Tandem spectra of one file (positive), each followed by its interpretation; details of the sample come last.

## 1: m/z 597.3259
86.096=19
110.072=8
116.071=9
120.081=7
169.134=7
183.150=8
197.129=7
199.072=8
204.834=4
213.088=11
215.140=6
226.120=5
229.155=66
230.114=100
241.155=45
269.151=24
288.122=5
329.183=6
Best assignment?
By mass alone: 169.134 C9H17N2O+, 120.081 C8H10N+, 116.071 C5H10NO2+, 86.096 C5H12N+. Often a marker: 86.096 (leucine or isoleucine immonium); isomers are possible. Retention time: 258 s.

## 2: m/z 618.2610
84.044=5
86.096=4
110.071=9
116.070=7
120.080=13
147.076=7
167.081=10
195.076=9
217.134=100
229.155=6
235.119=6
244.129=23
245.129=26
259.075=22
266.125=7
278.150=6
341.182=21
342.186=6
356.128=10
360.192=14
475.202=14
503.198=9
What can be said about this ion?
Ion C29H40N5O8S+, likely [M+H]+ of C29H39N5O8S; structure open. Likely class: Polypeptides. A better scan would help confirm this. Confidence 0.89. Retention time: 258 s.
Chance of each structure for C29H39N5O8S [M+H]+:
- 0.10 CS(=O)CCC(NC(=O)C1CCC(=O)N1)C(=O)N1CCCC1C(=O)NC(Cc1ccccc1)C(=O)N1CCCC1C(=O)O (in silico)
- 0.90 other
Peak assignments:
- 84.044 C4H6NO+
- 86.096 C5H12N+
- 110.071 C5H8N3+
- 116.070 C5H10NO2+
- 120.080 C8H10N+
- 147.076 C5H11N2O3+
- 167.081 C8H11N2O2+
- 195.076 C9H11N2O3+
- 217.134 C13H17N2O+
- 229.155 C11H21N2O3+
- 235.119 C11H15N4O2+
- 244.129 C10H18N3O4+
- 245.129 C14H17N2O2+
- 266.125 C11H16N5O3+
- 278.150 C14H20N3O3+
- 341.182 C15H25N4O5+
- 356.128 C15H22N3O5S+

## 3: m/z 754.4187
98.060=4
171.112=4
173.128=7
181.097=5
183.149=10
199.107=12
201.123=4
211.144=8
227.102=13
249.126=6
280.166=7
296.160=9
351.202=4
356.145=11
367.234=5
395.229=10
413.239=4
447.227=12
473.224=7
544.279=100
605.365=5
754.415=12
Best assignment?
Ion C35H60N7O9S+, likely [M+H]+ of C35H59N7O9S; structure open. Confidence 0.78. Retention time: 258 s.
Chance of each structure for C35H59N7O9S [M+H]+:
- 0.11 CCC(C)C(NC(=O)C1CCCN1)C(=O)N1CCCC1C(=O)N1CCCC1C(=O)NC(C(=O)NC(C(=O)NC(CCSC)C(=O)O)C(C)C)C(C)O (in silico)
- 0.89 other
Peak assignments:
- 173.128 C8H17N2O2+
- 181.097 C9H13N2O2+
- 183.149 C10H19N2O+
- 199.107 C9H15N2O3+
- 201.123 C9H17N2O3+
- 211.144 C11H19N2O2+
- 227.102 C10H15N2O4+
- 280.166 C14H22N3O3+
- 395.229 C19H31N4O5+
- 447.227 C19H35N4O6S+
- 473.224 C20H33N4O9+
- 754.415 precursor

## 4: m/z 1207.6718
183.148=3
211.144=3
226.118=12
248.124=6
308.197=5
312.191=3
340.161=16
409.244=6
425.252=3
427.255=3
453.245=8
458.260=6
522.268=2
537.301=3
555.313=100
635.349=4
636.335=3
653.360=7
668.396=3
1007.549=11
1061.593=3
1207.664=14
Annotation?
Best ion formula, uncertain: C54H91N14O17+. Much of the strong signal is not assigned to this ion. Retention time: 258 s.

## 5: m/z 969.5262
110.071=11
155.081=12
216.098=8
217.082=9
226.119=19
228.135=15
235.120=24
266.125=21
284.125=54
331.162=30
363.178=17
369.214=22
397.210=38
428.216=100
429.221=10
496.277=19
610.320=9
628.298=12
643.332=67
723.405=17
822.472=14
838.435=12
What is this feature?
Tentatively CCC(C)C(NC(=O)C(CCC(=O)O)NC(=O)CNC(=O)C1CCCN1C(=O)C(NC(=O)C(CC(N)=O)NC(=O)C(N)CC(C)C)C(C)C)C(=O)NC(C(=O)NC(CCC(=O)O)C(=O)O)C(C)C or a related isomer (C43H72N10O15, [M+H]+). Confidence 0.52. Retention time: 259 s.
Peak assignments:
- 110.071 C5H8N3+
- 155.081 C7H11N2O2+
- 216.098 C8H14N3O4+
- 226.119 C10H16N3O3+
- 235.120 C11H15N4O2+
- 266.125 C11H16N5O3+
- 284.125 C13H14N7O+
- 397.210 C19H25N8O2+
- 428.216 C19H26N9O3+

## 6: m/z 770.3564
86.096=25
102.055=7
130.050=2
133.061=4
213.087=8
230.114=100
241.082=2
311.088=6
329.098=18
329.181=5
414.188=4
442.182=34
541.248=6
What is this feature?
Ion C33H52N7O14+, likely [M+H]+ of C33H51N7O14; structure open. Likely class: Carboxylic acids and derivatives. Confidence 0.77. Retention time: 260 s.
Peak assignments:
- 86.096 C5H12N+
- 102.055 C4H8NO2+
- 133.061 C4H9N2O3+
- 213.087 C9H13N2O4+
- 230.114 C9H16N3O4+

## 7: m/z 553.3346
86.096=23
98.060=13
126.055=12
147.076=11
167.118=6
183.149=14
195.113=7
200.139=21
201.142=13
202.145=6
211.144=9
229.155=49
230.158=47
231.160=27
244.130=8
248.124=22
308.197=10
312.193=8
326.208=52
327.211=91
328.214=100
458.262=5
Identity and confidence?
Tentatively CCC(C)C(NC(=O)C(N)CC(N)=O)C(=O)N1CCCC1C(=O)N1CCCC1C(=O)NC(CC(C)C)C(=O)O or a related isomer (C26H44N6O7, [M+H]+). Likely class: Polypeptides. A better scan would help confirm this. Confidence 0.52. Retention time: 260 s.
Chance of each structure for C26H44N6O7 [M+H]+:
- 0.28 CCC(C)C(NC(=O)C(N)CC(N)=O)C(=O)N1CCCC1C(=O)N1CCCC1C(=O)NC(CC(C)C)C(=O)O
- 0.08 CCC(C)C(NC(=O)C1CCCN1C(=O)C1CCCN1C(=O)C(NC(=O)C(N)CC(N)=O)C(C)CC)C(=O)O (in silico)
- 0.64 other
Peak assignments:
- 86.096 C5H12N+
- 98.060 C5H8NO+
- 126.055 C6H8NO2+
- 147.076 C5H11N2O3+
- 167.118 C9H15N2O+
- 183.149 C10H19N2O+
- 195.113 C10H15N2O2+
- 200.139 C9H18N3O2+
- 211.144 C11H19N2O2+
- 229.155 C11H21N2O3+
- 231.160 C13H19N4+
- 244.130 C10H18N3O4+
- 248.124 C9H18N3O5+
- 308.197 C16H26N3O3+
- 326.208 C16H28N3O4+
- 328.214 C18H26N5O+
- 458.262 C20H36N5O7+

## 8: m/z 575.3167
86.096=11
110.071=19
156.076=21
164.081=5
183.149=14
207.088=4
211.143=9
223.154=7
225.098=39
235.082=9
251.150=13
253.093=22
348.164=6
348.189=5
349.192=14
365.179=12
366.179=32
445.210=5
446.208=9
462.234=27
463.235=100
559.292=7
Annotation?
Composition C26H44N6NaO7+; not identified further. Likely class: Polypeptides. A better scan would help confirm this. Confidence 0.95. Retention time: 260 s.
Peak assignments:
- 86.096 C5H12N+
- 110.071 C5H8N3+
- 156.076 C6H10N3O2+
- 164.081 C8H10N3O+
- 183.149 C10H19N2O+
- 207.088 C9H11N4O2+
- 211.143 C11H19N2O2+
- 253.093 C10H13N4O4+
- 348.164 C14H23N5NaO4+
- 366.179 C19H25N3NaO3+

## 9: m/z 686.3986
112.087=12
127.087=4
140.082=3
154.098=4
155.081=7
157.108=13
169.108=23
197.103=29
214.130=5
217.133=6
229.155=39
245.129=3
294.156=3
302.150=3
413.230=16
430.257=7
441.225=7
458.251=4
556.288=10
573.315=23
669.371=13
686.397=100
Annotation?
Tentatively CCC(C)C(NC(=O)C1CCCN1C(=O)C(Cc1ccccc1)NC(=O)C1CCCN1C(=O)CNC(=O)C(N)CCCNC(=N)N)C(=O)O or a related isomer (C33H51N9O7, [M+H]+). Likely class: Polypeptides. Confidence 0.69. Retention time: 261 s.
Chance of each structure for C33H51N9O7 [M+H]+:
- 0.69 CCC(C)C(NC(=O)C1CCCN1C(=O)C(Cc1ccccc1)NC(=O)C1CCCN1C(=O)CNC(=O)C(N)CCCNC(=N)N)C(=O)O
- 0.31 other
Peak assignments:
- 112.087 C5H10N3+
- 127.087 C6H11N2O+
- 140.082 C6H10N3O+
- 154.098 C7H12N3O+
- 155.081 C7H11N2O2+
- 157.108 C6H13N4O+
- 169.108 C7H13N4O+
- 197.103 C8H13N4O2+
- 214.130 C8H16N5O2+
- 217.133 C13H17N2O+
- 229.155 C11H21N2O3+
- 245.129 C14H17N2O2+
- 294.156 C13H20N5O3+
- 302.150 C16H20N3O3+
- 441.225 C22H29N6O4+
- 458.251 C22H32N7O4+
- 556.288 C27H38N7O6+
- 573.315 C27H41N8O6+
- 669.371 C33H49N8O7+
- 686.397 precursor

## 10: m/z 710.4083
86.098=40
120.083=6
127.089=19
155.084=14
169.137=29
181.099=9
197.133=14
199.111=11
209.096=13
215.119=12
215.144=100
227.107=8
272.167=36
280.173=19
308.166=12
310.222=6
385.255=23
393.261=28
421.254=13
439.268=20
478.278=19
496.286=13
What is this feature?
Best ion formula, uncertain: C33H56N7O10+. A better scan would help confirm this. Confidence 0.89. Retention time: 261 s.
Peak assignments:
- 155.084 C12H11+
- 197.133 C15H17+
- 199.111 C14H15O+
- 209.096 C15H13O+
- 215.119 C13H15N2O+
- 227.107 C15H15O2+
- 280.173 C8H22N7O4+
- 310.222 C14H32NO6+

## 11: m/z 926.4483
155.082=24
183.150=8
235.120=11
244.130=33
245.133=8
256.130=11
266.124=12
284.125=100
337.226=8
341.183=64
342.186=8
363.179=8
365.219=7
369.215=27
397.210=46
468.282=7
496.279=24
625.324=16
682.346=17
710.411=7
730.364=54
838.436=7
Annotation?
Best ion formula, uncertain: C40H64N9O16+. Confidence 0.56. Retention time: 261 s.
Peak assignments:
- 155.082 C7H11N2O2+
- 183.150 C10H19N2O+
- 235.120 C11H15N4O2+
- 256.130 C12H14N7+
- 266.124 C11H16N5O3+
- 284.125 C13H14N7O+
- 363.179 C20H27O6+
- 369.215 C18H25N8O+
- 397.210 C19H25N8O2+

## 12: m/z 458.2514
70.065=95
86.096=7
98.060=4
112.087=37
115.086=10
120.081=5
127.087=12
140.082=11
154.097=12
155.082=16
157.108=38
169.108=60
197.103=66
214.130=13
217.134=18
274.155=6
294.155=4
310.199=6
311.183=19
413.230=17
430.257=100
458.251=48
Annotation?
Best ion formula, uncertain: C22H32N7O4+. Likely class: Carboxylic acids and derivatives. Confidence 0.80. Retention time: 262 s.
Chance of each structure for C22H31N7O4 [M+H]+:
- 0.08 N=C(N)NCCCC1NC(=O)CNC(=O)C2CCCN2C(=O)C(Cc2ccccc2)NC1=O (in silico)
- 0.04 N=C(N)NCCCC1NC(=O)C(Cc2ccccc2)NC(=O)C2CCCN2C(=O)CNC1=O (in silico)
- 0.88 other
Peak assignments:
- 70.065 C4H8N+
- 86.096 C5H12N+
- 98.060 C5H8NO+
- 112.087 C5H10N3+
- 115.086 C5H11N2O+
- 120.081 C8H10N+
- 127.087 C6H11N2O+
- 140.082 C6H10N3O+
- 154.097 C7H12N3O+
- 155.082 C7H11N2O2+
- 157.108 C6H13N4O+
- 169.108 C7H13N4O+
- 197.103 C8H13N4O2+
- 214.130 C8H16N5O2+
- 217.134 C13H17N2O+
- 274.155 C15H20N3O2+
- 294.155 C13H20N5O3+
- 310.199 C13H24N7O2+
- 311.183 C13H23N6O3+
- 413.230 C21H29N6O3+
- 430.257 C21H32N7O3+
- 458.251 precursor

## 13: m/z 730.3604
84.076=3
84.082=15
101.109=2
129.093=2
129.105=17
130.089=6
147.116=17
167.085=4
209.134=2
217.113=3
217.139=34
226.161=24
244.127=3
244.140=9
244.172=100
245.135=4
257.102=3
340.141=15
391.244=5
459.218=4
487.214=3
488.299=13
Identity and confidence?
Ion C35H52N7O8S+, likely [M+H]+ of C35H51N7O8S; structure open. Confidence 0.89. Retention time: 264 s.
Chance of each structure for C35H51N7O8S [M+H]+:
- 0.20 CSCCC(NC(=O)C1CCC(=O)N1)C(=O)N1CCCC1C(=O)NC(Cc1ccccc1)C(=O)N1CCCC1C(=O)NC(CCCCN)C(=O)O (in silico)
- 0.80 other
Peak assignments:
- 147.116 C11H15+
- 244.140 C9H18N5O3+

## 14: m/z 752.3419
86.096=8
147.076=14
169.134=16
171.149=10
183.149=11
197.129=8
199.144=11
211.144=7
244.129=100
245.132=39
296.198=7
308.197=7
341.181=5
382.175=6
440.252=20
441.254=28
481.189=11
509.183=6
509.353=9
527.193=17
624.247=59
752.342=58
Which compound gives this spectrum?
Ion C35H51N7NaO8S+, likely [M+Na]+ of C35H51N7O8S; structure open. Another ion of the same compound would help confirm this. Confidence 0.83. Retention time: 264 s.
Peak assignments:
- 86.096 C5H12N+
- 147.076 C5H11N2O3+
- 169.134 C9H17N2O+
- 171.149 C9H19N2O+
- 183.149 C10H19N2O+
- 197.129 C10H17N2O2+
- 199.144 C10H19N2O2+
- 211.144 C11H19N2O2+
- 341.181 C15H25N4O5+
- 752.342 precursor

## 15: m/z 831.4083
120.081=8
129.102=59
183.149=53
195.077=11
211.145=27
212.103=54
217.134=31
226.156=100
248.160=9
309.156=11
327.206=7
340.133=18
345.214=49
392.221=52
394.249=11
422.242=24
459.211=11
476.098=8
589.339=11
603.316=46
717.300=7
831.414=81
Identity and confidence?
By mass alone: 129.102 C6H13N2O+, 120.081 C8H10N+. Retention time: 265 s.

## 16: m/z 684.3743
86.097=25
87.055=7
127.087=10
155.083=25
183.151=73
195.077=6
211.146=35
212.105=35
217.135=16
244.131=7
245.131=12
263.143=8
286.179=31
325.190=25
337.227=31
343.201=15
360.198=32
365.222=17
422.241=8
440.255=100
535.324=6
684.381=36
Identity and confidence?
By mass alone: 87.055 C3H7N2O+, 86.097 C5H12N+. Often a marker: 86.097 (leucine or isoleucine immonium); isomers are possible. Retention time: 266 s.

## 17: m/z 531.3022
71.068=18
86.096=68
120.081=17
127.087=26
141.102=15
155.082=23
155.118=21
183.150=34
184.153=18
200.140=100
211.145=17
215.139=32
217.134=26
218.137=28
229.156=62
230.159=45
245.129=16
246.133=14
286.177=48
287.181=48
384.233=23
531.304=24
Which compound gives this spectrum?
Best ion formula, uncertain: C27H40N5O6+. The selected precursor is its M+1 isotope peak. Confidence 0.64. Retention time: 266 s.

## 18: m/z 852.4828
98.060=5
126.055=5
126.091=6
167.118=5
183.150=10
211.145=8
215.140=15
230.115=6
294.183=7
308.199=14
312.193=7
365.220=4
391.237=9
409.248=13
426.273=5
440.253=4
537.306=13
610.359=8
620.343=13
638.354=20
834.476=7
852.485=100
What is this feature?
Ion C39H66N9O12+, likely [M+H]+ of C39H65N9O12; structure open. Confidence 0.71. Retention time: 266 s.
Peak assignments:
- 98.060 C5H8NO+
- 126.055 C6H8NO2+
- 126.091 C7H12NO+
- 167.118 C9H15N2O+
- 183.150 C10H19N2O+
- 211.145 C11H19N2O2+
- 215.140 C10H19N2O3+
- 230.115 C10H12N7+
- 312.193 C16H22N7+
- 365.220 C19H25N8+
- 409.248 C25H33N2O3+
- 620.343 C33H50NO10+
- 638.354 C33H52NO11+
- 852.485 precursor

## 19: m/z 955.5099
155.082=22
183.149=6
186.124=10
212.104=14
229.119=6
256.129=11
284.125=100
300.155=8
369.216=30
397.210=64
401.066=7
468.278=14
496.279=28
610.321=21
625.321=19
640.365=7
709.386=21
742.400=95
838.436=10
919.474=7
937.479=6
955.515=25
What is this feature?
By mass alone: 155.082 C7H11N2O2+. Retention time: 267 s.

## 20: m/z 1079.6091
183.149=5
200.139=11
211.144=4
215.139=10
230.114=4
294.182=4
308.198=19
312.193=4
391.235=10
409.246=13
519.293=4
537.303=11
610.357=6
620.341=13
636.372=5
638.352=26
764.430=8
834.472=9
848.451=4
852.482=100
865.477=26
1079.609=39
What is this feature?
Tentatively CCC(C)C(NC(=O)C(N)CC(N)=O)C(=O)N1CCCC1C(=O)N1CCCC1C(=O)NC(CC(C)C)C(=O)NC(C(=O)NC(CCC(N)=O)C(=O)NC(C(=O)N1CCCC1C(=O)NC(C(=O)O)C(C)C)C(C)O)C(C)O or a related isomer (C49H82N12O15, [M+H]+). Likely class: Polypeptides. Confidence 0.50. Retention time: 267 s.
Chance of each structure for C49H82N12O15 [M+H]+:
- 0.23 CCC(C)C(NC(=O)C(N)CC(N)=O)C(=O)N1CCCC1C(=O)N1CCCC1C(=O)NC(CC(C)C)C(=O)NC(C(=O)NC(CCC(N)=O)C(=O)NC(C(=O)N1CCCC1C(=O)NC(C(=O)O)C(C)C)C(C)O)C(C)O
- 0.77 other
Peak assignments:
- 183.149 C10H19N2O+
- 200.139 C9H18N3O2+
- 211.144 C11H19N2O2+
- 215.139 C10H19N2O3+
- 294.182 C15H24N3O3+
- 308.198 C16H26N3O3+
- 1079.609 precursor

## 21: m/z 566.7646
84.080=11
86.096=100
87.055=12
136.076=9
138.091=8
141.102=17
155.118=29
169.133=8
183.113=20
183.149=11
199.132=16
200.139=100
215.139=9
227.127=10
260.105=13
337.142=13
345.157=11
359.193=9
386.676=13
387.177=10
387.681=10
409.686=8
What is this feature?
By mass alone: 169.133 C9H17N2O+, 155.118 C8H15N2O+, 141.102 C7H13N2O+, 136.076 C8H10NO+, 87.055 C3H7N2O+, 86.096 C5H12N+, 84.080 C5H10N+. Often a marker: 86.096 (leucine or isoleucine immonium); isomers are possible. Retention time: 268 s.

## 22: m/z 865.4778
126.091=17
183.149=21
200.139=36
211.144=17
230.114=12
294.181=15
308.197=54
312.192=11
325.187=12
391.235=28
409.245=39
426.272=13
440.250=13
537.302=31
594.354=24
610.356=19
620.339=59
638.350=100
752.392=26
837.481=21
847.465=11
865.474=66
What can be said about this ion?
Mass differences fit H2O to 847.465, CO to 837.481. By mass alone: 126.091 C7H12NO+. Retention time: 268 s.

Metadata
Species: Escherichia coli
Instrument: Orbitrap ID-X
Preparation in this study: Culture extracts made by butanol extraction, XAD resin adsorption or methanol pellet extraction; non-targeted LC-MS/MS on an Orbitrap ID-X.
This injection: method: Orbitrap ID-X LC-MS/MS; medium: LB; extract: methanol pellet extraction
Data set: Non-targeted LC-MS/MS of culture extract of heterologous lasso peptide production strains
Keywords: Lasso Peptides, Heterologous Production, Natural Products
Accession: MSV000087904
